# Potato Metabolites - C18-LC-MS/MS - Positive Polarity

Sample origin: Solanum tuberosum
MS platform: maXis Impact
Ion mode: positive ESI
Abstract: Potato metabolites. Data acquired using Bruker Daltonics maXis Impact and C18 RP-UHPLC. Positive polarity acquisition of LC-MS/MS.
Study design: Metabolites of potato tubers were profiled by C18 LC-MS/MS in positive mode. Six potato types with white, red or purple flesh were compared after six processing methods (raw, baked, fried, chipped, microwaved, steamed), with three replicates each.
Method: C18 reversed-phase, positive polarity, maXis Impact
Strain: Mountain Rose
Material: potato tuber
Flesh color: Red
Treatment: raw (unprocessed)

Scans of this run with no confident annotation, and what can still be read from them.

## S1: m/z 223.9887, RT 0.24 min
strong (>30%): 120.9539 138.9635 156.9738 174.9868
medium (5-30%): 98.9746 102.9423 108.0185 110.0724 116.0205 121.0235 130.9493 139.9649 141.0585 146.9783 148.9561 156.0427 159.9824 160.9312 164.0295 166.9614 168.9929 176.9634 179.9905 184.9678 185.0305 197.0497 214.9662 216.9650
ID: Reads as inorganic or metal-containing ion. Confidence 0.65.

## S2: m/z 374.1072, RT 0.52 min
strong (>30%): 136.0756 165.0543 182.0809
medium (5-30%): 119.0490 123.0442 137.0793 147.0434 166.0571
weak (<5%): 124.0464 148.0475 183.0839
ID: Fragments with one fitting formula: 123.0442 C7H7O2+.

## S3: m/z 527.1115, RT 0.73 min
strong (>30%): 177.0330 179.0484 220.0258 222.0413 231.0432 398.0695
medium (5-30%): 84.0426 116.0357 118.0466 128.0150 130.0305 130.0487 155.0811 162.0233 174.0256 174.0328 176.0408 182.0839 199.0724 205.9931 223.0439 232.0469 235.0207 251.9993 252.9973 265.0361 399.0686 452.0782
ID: Neutral losses: C2H5NO2 to 452.0782, C5H7NO3 to 398.0695.

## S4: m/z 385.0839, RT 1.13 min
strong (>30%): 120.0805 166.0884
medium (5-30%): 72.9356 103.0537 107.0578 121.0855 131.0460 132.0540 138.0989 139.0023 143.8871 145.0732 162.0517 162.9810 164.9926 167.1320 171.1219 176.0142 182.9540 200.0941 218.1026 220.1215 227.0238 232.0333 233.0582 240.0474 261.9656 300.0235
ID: Fragments with one fitting formula: 120.0805 C8H10N+, 103.0537 C8H7+. Commonly read as 120.0805 (phenylalanine immonium), though other structures fit.

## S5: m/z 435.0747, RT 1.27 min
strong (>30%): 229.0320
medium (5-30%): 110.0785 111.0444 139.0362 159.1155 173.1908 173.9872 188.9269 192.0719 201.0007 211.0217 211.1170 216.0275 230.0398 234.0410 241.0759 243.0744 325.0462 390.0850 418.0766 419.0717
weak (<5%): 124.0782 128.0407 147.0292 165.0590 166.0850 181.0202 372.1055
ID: Fragments with one fitting formula: 173.1908 C11H25O+, 111.0444 C6H7O2+.

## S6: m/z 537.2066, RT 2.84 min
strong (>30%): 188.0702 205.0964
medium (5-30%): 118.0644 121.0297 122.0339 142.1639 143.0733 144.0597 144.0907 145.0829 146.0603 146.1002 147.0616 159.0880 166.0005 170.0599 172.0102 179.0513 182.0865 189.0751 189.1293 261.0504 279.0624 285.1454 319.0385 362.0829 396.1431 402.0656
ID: Best ion formula, uncertain: C25H33N2O11+. Confidence 0.56.
Peaks:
396.1431: C22H22NO6+ loss of C3H11NO5
362.0829: C14H18O11+•
285.1454: C13H21N2O5+
279.0624: C12H11N2O6+
261.0504: C12H9N2O5+
205.0964: C11H13N2O2+
188.0702: C11H10NO2+
170.0599: C11H8NO+
146.0603: C9H8NO+
143.0733: C10H9N+•
118.0644: C8H8N+
Possible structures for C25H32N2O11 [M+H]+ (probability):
O=C(CCCCCCC(=O)OC1OC(C(=O)O)C(O)C(O)C1O)NC(Cc1c[nH]c2ccccc12)C(=O)O (in silico): 0.12
other: 0.88

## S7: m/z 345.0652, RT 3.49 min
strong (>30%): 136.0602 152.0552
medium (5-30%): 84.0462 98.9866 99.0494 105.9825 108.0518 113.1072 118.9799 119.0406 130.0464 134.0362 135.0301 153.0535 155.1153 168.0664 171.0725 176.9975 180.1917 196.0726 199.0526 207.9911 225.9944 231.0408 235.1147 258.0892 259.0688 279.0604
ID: Fragments with one fitting formula: 113.1072 C6H13N2+.

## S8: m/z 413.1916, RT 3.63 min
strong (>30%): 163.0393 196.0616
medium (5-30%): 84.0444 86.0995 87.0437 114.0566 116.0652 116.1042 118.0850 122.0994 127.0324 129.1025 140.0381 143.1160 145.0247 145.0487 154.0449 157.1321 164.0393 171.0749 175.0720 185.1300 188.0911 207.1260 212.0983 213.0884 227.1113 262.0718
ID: C19H29N2O8+; most likely C19H28N2O8 as [M+H]+. No structure assigned. This scan alone may not settle the call. Confidence 0.81.
Peaks:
227.1113: C8H19O7+ loss of C11H10N2O
196.0616: C9H10NO4+
188.0911: C8H14NO4+
175.0720: C6H11N2O4+
163.0393: C9H7O3+
145.0487: C6H9O4+
145.0247: C4H5N2O4+
129.1025: C6H13N2O+
87.0437: C4H7O2+
84.0444: C4H6NO+
Possible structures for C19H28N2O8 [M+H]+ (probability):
O=C(C=Cc1ccc(O)c(O)c1)NCCCCNCC(=O)C(O)C(O)C(O)CO (in silico): 0.15
other: 0.85

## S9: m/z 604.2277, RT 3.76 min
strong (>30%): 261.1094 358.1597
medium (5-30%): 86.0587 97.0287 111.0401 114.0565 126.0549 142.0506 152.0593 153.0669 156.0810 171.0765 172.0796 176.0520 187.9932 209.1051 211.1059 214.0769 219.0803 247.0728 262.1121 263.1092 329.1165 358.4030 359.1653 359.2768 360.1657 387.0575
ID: Fragments with one fitting formula: 156.0810 C11H10N+, 142.0506 C6H8NO3+, 97.0287 C5H5O2+.

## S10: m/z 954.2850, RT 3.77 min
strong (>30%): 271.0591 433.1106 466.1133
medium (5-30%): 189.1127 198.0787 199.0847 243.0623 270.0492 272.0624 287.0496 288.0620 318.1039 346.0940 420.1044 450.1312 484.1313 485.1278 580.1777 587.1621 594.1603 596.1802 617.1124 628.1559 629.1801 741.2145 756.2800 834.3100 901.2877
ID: C42H52NO24+; most likely C21H24O12 as [2M+NH4]+. No structure assigned. This ion alone may not settle the call. Confidence 0.77.
Peaks:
901.2877: C39H51NO23+•
741.2145: C40H37O14+
628.1559: C19H34NO22+
617.1124: C28H25O16+
596.1802: C23H34NO17+
594.1603: C30H28NO12+
587.1621: C25H31O16+
485.1278: C21H25O13+
466.1133: C24H20NO9+
433.1106: C21H21O10+
346.0940: C17H16NO7+
318.1039: C9H20NO11+
271.0591: C15H11O5+
189.1127: C9H17O4+

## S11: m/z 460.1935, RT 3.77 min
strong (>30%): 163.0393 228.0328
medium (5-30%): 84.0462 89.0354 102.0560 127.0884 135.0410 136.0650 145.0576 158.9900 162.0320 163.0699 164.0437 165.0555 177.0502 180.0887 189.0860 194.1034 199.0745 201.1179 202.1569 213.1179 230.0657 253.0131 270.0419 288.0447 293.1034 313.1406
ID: [M+H]+ of C20H25N7O6; best candidate, uncertain: 5-methyltetrahydrofolic acid, CN1c2c(nc(N)[nH]c2=O)NCC1CNc1ccc(C(=O)NC(CCC(=O)O)C(=O)O)cc1. Confidence 0.58.
Peaks:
230.0657: C9H12NO6+
199.0745: C13H11O2+
189.0860: C7H13N2O4+
180.0887: C7H10N5O+
177.0502: C5H9N2O5+
165.0555: C9H9O3+
163.0393: C9H7O3+
162.0320: C9H6O3+•
89.0354: C2H5N2O2+
Possible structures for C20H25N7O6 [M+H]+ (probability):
5-methyltetrahydrofolic acid, CN1c2c(nc(N)[nH]c2=O)NCC1CNc1ccc(C(=O)NC(CCC(=O)O)C(=O)O)cc1: 0.58
Nc1nc2c(c(=O)[nH]1)NC(CCNc1ccc(C(=O)NC(CCC(=O)O)C(=O)O)cc1)CN2: 0.10
other: 0.32

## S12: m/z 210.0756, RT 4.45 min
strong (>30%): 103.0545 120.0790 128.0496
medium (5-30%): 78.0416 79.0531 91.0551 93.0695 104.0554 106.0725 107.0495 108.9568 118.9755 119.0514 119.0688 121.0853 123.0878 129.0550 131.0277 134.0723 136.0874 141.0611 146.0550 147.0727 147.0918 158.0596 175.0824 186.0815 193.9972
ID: C10H12NO4+; most likely C10H11NO4 as [M+H]+. No structure assigned. Likely class: Carboxylic acids and derivatives. Confidence 0.81.
Peaks:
128.0496: C9H6N+ loss of CH6O4
107.0495: C7H7O+ loss of C3H5NO3
103.0545: C8H7+ loss of C2H5NO4
93.0695: C7H9+ loss of C3H3NO4
91.0551: C7H7+ loss of C3H5NO4
Possible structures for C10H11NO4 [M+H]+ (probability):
2-(carboxyamino)-3-phenylpropanoic acid, O=C(O)NC(Cc1ccccc1)C(=O)O: 0.15
other: 0.85

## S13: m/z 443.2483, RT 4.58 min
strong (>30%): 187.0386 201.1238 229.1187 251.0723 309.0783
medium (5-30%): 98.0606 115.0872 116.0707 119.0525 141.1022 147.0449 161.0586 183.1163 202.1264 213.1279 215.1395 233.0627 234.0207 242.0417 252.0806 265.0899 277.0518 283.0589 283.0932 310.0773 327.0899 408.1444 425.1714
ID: Fragments with one fitting formula: 116.0707 C5H10NO2+, 115.0872 C5H11N2O+, 98.0606 C5H8NO+.

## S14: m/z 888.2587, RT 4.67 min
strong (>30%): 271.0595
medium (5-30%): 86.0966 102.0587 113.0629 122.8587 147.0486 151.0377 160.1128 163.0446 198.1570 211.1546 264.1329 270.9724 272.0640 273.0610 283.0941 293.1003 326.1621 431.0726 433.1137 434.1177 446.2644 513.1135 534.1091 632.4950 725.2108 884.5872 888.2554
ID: Best ion formula, uncertain: C42H47O21+. The selected precursor is its M+1 isotope peak. Confidence 0.63.

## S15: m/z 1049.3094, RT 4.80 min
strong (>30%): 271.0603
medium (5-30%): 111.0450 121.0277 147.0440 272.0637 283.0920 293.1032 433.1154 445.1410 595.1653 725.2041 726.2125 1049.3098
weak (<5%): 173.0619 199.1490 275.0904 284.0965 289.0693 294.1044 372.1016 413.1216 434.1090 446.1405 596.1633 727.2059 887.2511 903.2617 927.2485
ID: C48H57O26+; most likely C48H57O26 as [M]+. No structure assigned. Confidence 0.84.
Peaks:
1049.3098: C48H57O26+ (precursor)
726.2125: C36H38O16+•
725.2041: C36H37O16+
595.1653: C27H31O15+
445.1410: C30H21O4+
433.1154: C21H21O10+
293.1032: C15H17O6+
275.0904: C15H15O5+
271.0603: C15H11O5+
147.0440: C9H7O2+
121.0277: C7H5O2+
111.0450: C6H7O2+

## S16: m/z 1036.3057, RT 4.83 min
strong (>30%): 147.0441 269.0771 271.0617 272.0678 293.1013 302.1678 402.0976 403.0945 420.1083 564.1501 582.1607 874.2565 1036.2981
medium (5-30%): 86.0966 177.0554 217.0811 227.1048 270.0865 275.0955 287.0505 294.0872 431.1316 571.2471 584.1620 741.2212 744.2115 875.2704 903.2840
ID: Neutral losses: C6H10O5 to 874.2565. Fragments with one fitting formula: 86.0966 C5H12N+. Commonly read as 86.0966 (leucine or isoleucine immonium), though other structures fit.

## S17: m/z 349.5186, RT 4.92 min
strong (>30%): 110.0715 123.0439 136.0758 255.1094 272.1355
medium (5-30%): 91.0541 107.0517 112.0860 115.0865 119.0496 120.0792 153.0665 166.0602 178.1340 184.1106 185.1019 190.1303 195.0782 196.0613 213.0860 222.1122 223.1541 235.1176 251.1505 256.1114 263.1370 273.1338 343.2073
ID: Fragments with one fitting formula: 115.0865 C5H11N2O+, 91.0541 C7H7+. Commonly read as 91.0541 (benzyl or tropylium), though other structures fit.

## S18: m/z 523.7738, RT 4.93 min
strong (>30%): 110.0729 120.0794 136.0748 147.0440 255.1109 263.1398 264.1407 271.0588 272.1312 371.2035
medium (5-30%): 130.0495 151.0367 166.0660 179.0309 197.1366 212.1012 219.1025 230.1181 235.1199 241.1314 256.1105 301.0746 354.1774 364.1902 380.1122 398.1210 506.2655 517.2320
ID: Fragments with one fitting formula: 166.0660 C12H8N+, 130.0495 C5H8NO3+.

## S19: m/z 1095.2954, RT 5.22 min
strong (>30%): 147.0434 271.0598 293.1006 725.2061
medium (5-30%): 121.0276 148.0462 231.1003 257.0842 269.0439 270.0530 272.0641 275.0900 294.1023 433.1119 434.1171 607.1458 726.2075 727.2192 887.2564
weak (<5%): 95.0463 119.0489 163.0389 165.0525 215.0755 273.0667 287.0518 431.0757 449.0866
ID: C52H55O26+; most likely C52H55O26 as [M]+. No structure assigned. This scan alone may not settle the call. Confidence 0.71.
Peaks:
725.2061: C36H37O16+
607.1458: C31H27O13+
449.0866: C24H17O9+
433.1119: C21H21O10+
431.0757: C24H15O8+
293.1006: C15H17O6+
275.0900: C15H15O5+
271.0598: C15H11O5+
269.0439: C15H9O5+
231.1003: C14H15O3+
147.0434: C9H7O2+
121.0276: C7H5O2+
119.0489: C8H7O+
